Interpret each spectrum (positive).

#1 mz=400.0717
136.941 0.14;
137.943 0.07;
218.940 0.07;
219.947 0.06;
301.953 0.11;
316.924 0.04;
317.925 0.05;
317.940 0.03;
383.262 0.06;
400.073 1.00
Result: Ion formula C17H19KN3O4S+; adduct and structure open. Another ion of the same compound would help confirm this. Eluted at 0.5 min.

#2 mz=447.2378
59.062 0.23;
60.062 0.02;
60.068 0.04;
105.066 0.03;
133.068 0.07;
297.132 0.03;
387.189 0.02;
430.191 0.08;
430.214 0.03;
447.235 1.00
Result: Mass differences fit NH3 to 430.214. Eluted at 0.6 min.

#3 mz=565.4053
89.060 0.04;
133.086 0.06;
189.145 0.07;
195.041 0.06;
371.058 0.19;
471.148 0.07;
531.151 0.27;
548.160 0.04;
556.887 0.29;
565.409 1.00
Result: Tentative composition C40H53O2+. This spectrum alone may not be enough to confirm it. Eluted at 0.8 min.

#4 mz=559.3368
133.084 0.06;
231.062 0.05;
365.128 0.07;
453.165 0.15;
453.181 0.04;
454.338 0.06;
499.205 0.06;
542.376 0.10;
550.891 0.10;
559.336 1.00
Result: No confident match or formula. Eluted at 0.9 min.

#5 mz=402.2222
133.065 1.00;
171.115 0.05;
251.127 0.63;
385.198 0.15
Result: Tentative composition C23H32NO5+. Eluted at 0.9 min.
Annotated peaks: 385.198: C23H29O5+ (NH3 lost) | 251.127: C14H19O4+ | 133.065: C9H9O+

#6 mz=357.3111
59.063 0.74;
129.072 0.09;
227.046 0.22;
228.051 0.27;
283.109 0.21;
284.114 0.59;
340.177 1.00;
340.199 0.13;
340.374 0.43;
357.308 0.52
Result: Tentative composition C20H41N2O3+. Another ion of the same compound would help confirm this. Much of the strong signal is not assigned to this ion. Eluted at 1.1 min.

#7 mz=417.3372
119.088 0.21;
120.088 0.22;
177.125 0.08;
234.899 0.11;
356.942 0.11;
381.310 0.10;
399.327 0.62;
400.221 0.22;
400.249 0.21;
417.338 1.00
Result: Mass differences fit H2O to 399.327. Eluted at 1.3 min.

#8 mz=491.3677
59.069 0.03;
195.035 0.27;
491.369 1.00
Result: Ion formula C28H52NaO5+; adduct and structure open. Another ion of the same compound would help confirm this. Eluted at 1.6 min.

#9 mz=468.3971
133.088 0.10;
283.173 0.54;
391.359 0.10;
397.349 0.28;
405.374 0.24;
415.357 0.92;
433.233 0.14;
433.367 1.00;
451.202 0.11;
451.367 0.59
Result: Not annotated. Eluted at 2.4 min.

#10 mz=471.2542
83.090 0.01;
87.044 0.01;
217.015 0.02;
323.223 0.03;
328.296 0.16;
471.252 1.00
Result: Ranked ion formulas (unconfirmed): C22H40NaO9+ (87% of fragment height). Eluted at 3.3 min.

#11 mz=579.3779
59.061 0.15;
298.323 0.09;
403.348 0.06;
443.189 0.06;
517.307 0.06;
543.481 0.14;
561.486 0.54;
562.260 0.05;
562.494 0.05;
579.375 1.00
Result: Mass differences fit C6H8O6 to 403.348. Small ions: 59.061 C2H7N2+. Eluted at 3.7 min.

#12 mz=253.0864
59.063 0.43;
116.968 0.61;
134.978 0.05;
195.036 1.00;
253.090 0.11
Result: Tentative composition C16H13O3+. Possibly formed in the source. Much of the strong signal is not assigned to this ion. Eluted at 5.6 min.

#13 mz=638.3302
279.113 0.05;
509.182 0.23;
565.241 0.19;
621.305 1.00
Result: Mass differences fit NH3 to 621.305. Ranked ion formulas (unconfirmed): C34H49NNaO9+ (94% of fragment height). Eluted at 5.7 min.

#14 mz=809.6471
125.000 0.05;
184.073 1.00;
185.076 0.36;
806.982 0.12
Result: Likely formula C47H89N2O6P ([M+H]+, ion C47H90N2O6P+). Eluted at 6.6 min.
Annotated peaks: 184.073: C5H15NO4P+ | 125.000: C2H6O4P+

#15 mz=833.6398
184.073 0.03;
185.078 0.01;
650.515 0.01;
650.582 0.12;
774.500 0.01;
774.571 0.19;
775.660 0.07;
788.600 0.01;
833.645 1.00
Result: Ion formula C47H91N2NaO6P+; adduct and structure open. Eluted at 7.6 min.

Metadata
Organism: Homo sapiens
Sample metadata: treatment: before aromatase inhibitor therapy; material: serum; time: baseline; method: positive mode; clinical group: stopped therapy within 6 months due to arthralgia
Project: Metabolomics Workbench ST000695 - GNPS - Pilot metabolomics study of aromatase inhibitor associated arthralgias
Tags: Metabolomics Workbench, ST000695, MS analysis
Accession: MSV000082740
